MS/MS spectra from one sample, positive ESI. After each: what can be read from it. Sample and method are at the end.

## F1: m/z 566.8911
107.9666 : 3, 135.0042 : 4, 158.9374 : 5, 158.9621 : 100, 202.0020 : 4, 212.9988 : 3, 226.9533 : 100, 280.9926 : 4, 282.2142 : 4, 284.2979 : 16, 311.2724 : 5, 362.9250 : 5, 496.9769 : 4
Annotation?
Likely inorganic or metal-containing ion. Confidence 0.80. tR 574 s.

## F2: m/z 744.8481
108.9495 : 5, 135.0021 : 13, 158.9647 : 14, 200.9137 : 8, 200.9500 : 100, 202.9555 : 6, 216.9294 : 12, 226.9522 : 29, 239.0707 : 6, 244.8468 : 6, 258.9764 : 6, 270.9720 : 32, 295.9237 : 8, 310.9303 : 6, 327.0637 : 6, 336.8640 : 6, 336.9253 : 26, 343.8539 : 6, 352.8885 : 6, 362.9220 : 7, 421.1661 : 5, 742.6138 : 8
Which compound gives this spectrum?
Likely salt cluster ion: C9H11N2O22Na9K+. Confidence 0.62. tR 577 s.

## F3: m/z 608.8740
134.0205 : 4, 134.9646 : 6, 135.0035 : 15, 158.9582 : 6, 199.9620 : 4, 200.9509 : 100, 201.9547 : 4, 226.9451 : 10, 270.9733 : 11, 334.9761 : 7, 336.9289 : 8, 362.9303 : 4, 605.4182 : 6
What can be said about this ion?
Likely inorganic or metal-containing ion. Confidence 0.80. tR 605 s.

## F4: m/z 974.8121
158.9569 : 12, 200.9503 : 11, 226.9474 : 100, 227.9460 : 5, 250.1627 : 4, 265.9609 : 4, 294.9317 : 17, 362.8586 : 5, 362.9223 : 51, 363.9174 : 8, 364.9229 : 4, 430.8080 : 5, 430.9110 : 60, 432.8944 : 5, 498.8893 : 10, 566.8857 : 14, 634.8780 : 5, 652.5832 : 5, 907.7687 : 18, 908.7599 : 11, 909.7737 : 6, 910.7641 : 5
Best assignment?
Ion formula probably C63H108NO6+. This scan alone may not settle the call. Some main peaks are unassigned, so the spectrum may be mixed. tR 649 s.

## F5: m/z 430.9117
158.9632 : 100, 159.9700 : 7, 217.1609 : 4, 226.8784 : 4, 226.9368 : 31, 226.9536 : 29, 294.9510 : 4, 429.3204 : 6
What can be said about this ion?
Likely salt cluster ion: C6O6F9Na4+. Confidence 0.89. tR 657 s.

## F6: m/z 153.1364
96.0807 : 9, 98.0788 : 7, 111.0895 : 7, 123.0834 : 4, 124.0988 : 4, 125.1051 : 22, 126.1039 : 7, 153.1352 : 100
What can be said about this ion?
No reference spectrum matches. No formula scored well. Precursor loses C2H4 to 125.1051, C3H6 to 111.0895. tR 723 s.

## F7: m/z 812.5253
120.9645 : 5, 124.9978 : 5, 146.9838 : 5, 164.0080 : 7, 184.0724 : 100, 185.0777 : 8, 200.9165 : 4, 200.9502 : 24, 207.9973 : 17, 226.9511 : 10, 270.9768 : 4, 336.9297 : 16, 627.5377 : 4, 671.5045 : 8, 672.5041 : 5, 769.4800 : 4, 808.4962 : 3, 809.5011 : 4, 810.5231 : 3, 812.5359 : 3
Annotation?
Ion formula probably C47H75NO8P+. Likely class: Glycerophospholipids. Confidence 0.56. tR 732 s.
Peak formulas, by exact mass: 671.5045 C45H67O4+; 184.0724 C5H15NO4P+; 146.9838 C4H4O4P+

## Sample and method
Source given for the study: animalia
Mass spectrometer: maXis
Preparation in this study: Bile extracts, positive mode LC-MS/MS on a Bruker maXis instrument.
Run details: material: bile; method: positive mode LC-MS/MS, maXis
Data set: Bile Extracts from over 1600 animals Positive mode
